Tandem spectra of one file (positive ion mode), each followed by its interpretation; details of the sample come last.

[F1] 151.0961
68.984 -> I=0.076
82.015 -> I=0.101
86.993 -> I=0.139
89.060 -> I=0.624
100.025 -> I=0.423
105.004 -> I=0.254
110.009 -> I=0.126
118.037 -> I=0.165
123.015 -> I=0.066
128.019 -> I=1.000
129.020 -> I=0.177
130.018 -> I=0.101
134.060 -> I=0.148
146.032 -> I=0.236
Ion formula C6H15O4+; adduct and structure open. Some main peaks are unassigned, so the spectrum may be mixed. Elutes at 358 s.

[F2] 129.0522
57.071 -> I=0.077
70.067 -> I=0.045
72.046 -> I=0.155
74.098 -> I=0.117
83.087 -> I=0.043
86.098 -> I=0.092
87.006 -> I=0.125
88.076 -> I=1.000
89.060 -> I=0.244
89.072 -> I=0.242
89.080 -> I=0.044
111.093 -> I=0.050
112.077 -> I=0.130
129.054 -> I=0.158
Mass differences fit C3H6 to 87.006. Tentative composition C4H10NaO3+. This spectrum alone may not be enough to confirm it. Some main peaks are unassigned, so the spectrum may be mixed. Elutes at 359 s.

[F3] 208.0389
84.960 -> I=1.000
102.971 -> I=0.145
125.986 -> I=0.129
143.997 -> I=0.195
Reads as calcium adduct ion (CaC7H10N3O2+). Elutes at 361 s.

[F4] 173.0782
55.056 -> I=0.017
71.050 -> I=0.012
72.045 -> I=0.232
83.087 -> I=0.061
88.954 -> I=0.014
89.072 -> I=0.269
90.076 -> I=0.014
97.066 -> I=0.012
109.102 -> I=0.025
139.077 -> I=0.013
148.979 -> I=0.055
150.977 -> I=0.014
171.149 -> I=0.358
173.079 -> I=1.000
No confident match or formula. Elutes at 361 s.

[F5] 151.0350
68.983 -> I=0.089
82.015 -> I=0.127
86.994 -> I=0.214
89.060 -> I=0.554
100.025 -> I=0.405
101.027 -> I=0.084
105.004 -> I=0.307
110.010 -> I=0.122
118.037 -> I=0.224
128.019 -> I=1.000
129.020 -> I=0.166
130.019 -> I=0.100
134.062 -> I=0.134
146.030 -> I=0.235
Reads as magnesium adduct ion (MgC5H7N2O2+). Elutes at 362 s.

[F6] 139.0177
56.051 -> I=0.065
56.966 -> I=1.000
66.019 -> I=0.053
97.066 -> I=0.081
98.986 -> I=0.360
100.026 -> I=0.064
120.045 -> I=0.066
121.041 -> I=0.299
Reads as calcium adduct ion (CaC4H7N2O+). This scan alone may not settle the call. Elutes at 362 s.

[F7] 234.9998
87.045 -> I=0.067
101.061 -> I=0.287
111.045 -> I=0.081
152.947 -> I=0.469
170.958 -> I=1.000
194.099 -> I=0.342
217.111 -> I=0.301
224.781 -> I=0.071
By mass alone: 87.045 C4H7O2+. Elutes at 363 s.

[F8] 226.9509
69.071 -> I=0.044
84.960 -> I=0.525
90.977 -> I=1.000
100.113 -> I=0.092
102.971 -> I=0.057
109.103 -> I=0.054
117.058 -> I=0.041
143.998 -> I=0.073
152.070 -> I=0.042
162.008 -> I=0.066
Reads as inorganic or metal-containing ion. Elutes at 364 s.

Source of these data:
Species named by the depositors: Law enforcement seizures, Powder
Preparation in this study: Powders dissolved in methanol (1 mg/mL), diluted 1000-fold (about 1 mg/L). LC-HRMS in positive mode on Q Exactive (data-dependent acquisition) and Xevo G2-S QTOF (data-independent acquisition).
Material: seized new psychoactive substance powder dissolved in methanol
Extract: methanol
Data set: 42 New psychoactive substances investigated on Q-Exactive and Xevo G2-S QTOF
